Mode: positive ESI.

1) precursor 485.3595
# +++ (> 30 %)
485.3610 [C29H50NaO4+ (precursor)]
# ++ (5–30 %)
57.0705 [C4H9+]	81.0701 [C6H9+]	71.0858 [C5H11+]	89.0598	95.0855 [C7H11+]	109.1012 [C8H13+]	85.1012 [C6H13+]
# + (≤ 5 %)
97.1013 [C7H13+]	69.0702 [C5H9+]	55.0546 [C4H7+]	107.0858 [C8H11+]	83.0859 [C6H11+]	189.1121 [C9H17O4+]
Assignment: Ion formula probably C29H50NaO4+. RT 8.6 min.

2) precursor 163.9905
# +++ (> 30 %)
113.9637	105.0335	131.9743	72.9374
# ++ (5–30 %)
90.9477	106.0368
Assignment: Likely inorganic or metal-containing ion. RT 8.6 min.

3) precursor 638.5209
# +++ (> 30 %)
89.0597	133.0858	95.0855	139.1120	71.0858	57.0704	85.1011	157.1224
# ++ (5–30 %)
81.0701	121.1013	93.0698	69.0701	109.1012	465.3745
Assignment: Fragments with one fitting formula: 157.1224 C9H17O2+, 139.1120 C9H15O+, 109.1012 C8H13+, 95.0855 C7H11+, 93.0698 C7H9+, 89.0597 C4H9O2+, 85.1011 C6H13+, 81.0701 C6H9+, 71.0858 C5H11+, 69.0701 C5H9+, 57.0704 C4H9+. Possible markers: 89.0597 (polyethylene glycol unit). Ranked ion formulas (unconfirmed): C34H72NO9+ (score 0.46, explains 97%). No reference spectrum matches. RT 8.6 min.

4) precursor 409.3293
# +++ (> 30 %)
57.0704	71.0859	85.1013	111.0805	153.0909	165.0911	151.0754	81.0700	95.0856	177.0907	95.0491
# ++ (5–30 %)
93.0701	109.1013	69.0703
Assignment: Ranked ion formulas (unconfirmed): C25H45O4+ (score 0.53, explains 100%). Under C25H45O4+: fragments: 177.0907 C11H13O2+, 165.0911 C10H13O2+, 153.0909 C9H13O2+, 151.0754 C9H11O2+, 111.0805 C7H11O+, 109.1013 C8H13+, 95.0856 C7H11+, 95.0491 C6H7O+, 93.0701 C7H9+, 85.1013 C6H13+, 81.0700 C6H9+, 71.0859 C5H11+, 69.0703 C5H9+, 57.0704 C4H9+. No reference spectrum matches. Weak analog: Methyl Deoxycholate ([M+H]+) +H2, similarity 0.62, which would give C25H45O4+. RT 8.6 min.

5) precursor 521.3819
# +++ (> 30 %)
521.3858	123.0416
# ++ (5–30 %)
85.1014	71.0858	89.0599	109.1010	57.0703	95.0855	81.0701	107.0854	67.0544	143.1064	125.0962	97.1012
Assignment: Fragments with one fitting formula: 109.1010 C8H13+, 107.0854 C8H11+, 97.1012 C7H13+, 95.0855 C7H11+, 89.0599 C4H9O2+, 85.1014 C6H13+, 81.0701 C6H9+, 71.0858 C5H11+, 67.0544 C5H7+, 57.0703 C4H9+. Possible markers: 89.0599 (polyethylene glycol unit). No confident formula. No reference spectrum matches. RT 8.6 min.

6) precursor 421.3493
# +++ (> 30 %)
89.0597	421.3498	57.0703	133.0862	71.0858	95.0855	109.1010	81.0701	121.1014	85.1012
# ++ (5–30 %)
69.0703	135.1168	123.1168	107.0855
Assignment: Fragments with one fitting formula: 135.1168 C10H15+, 123.1168 C9H15+, 109.1010 C8H13+, 107.0855 C8H11+, 95.0855 C7H11+, 89.0597 C4H9O2+, 85.1012 C6H13+, 81.0701 C6H9+, 71.0858 C5H11+, 69.0703 C5H9+, 57.0703 C4H9+. Possible markers: 89.0597 (polyethylene glycol unit). No confident formula. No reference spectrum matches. RT 8.6 min.

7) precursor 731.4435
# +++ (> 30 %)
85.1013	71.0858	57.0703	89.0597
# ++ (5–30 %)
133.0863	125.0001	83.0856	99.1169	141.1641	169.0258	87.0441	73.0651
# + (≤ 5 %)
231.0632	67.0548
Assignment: Fragments with one fitting formula: 141.1641 C10H21+, 99.1169 C7H15+, 89.0597 C4H9O2+, 87.0441 C4H7O2+, 85.1013 C6H13+, 83.0856 C6H11+, 73.0651 C4H9O+, 71.0858 C5H11+, 57.0703 C4H9+. Possible markers: 89.0597 (polyethylene glycol unit). No confident formula. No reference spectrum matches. RT 8.6 min.

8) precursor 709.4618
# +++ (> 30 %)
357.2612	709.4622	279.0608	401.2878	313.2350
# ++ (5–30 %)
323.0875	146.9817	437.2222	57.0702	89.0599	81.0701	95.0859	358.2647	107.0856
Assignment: Fragments with one fitting formula: 107.0856 C8H11+, 95.0859 C7H11+, 89.0599 C4H9O2+, 81.0701 C6H9+, 57.0702 C4H9+. No confident formula. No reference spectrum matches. RT 8.6 min.

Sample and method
Mass spectrometer: Q Exactive
Sample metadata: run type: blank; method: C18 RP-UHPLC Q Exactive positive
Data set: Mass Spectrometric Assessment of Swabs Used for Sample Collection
